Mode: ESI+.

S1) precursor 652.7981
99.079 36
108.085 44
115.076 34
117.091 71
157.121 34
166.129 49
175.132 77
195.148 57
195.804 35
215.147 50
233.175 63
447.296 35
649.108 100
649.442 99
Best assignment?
Fragments with one fitting formula: 117.091 C6H13O2+, 115.076 C6H11O2+. No confident formula. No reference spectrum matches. It comes off at 571 s.

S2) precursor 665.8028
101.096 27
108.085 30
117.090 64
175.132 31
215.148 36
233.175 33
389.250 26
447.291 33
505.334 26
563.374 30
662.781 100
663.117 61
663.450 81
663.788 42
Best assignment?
Fragments with one fitting formula: 101.096 C6H13O+. No confident formula. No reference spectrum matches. It comes off at 571 s.

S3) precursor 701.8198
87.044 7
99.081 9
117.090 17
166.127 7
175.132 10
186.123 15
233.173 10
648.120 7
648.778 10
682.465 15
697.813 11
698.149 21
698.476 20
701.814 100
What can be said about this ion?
Fragments with one fitting formula: 87.044 C4H7O2+. No confident formula. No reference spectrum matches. It comes off at 572 s.

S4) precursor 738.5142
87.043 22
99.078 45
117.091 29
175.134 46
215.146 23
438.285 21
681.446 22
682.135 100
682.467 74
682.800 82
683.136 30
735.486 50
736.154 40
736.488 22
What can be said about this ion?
Fragments with one fitting formula: 117.091 C6H13O2+, 87.043 C4H7O2+. No confident formula. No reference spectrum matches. It comes off at 566 s.

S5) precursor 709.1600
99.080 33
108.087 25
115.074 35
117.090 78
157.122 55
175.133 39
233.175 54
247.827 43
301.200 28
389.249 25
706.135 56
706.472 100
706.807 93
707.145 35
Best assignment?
Fragments with one fitting formula: 157.122 C9H17O2+, 99.080 C6H11O+. No confident formula. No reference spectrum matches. It comes off at 572 s.

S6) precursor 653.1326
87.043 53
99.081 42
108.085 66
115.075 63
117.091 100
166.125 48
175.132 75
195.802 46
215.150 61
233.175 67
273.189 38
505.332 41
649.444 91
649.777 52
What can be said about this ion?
Fragments with one fitting formula: 117.091 C6H13O2+, 87.043 C4H7O2+. No confident formula. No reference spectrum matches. It comes off at 570 s.

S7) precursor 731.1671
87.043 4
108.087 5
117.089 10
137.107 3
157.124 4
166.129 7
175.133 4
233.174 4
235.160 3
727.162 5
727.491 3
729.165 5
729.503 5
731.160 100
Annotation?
Fragments with one fitting formula: 137.107 C8H13N2+. No confident formula. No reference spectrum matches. It comes off at 568 s.

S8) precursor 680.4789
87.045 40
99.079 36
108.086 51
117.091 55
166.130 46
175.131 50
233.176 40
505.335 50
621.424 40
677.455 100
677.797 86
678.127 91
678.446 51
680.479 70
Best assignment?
No confident formula. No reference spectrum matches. It comes off at 567 s.

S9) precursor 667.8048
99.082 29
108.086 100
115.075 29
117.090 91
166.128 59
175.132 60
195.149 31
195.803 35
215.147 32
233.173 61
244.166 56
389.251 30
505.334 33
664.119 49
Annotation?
No confident formula. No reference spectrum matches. It comes off at 565 s.

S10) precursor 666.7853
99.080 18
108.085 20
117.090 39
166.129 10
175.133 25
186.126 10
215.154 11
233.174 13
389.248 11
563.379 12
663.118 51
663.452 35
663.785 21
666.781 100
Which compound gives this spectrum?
Fragments with one fitting formula: 99.080 C6H11O+. No confident formula. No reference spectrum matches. It comes off at 569 s.

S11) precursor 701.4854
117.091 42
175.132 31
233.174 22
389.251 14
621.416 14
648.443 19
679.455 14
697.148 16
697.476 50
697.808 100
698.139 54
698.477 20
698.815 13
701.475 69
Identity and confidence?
Fragments with one fitting formula: 117.091 C6H13O2+. No confident formula. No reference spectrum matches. It comes off at 571 s.

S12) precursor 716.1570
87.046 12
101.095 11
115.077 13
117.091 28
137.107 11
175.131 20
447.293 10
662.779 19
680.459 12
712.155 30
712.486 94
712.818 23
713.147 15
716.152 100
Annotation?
Fragments with one fitting formula: 137.107 C8H13N2+, 117.091 C6H13O2+. No confident formula. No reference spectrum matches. It comes off at 567 s.

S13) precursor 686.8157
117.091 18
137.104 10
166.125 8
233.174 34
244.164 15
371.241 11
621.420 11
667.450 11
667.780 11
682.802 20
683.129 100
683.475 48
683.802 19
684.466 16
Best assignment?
Fragments with one fitting formula: 117.091 C6H13O2+. No confident formula. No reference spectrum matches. It comes off at 576 s.

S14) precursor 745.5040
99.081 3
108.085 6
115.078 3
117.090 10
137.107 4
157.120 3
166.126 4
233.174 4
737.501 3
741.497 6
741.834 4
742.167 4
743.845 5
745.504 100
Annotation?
Fragments with one fitting formula: 137.107 C8H13N2+, 99.081 C6H11O+. No confident formula. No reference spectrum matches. It comes off at 566 s.

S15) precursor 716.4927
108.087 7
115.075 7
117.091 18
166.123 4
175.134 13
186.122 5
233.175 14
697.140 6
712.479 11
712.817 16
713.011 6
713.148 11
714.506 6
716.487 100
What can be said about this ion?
Fragments with one fitting formula: 166.123 C10H16NO+, 117.091 C6H13O2+. No confident formula. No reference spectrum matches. It comes off at 569 s.
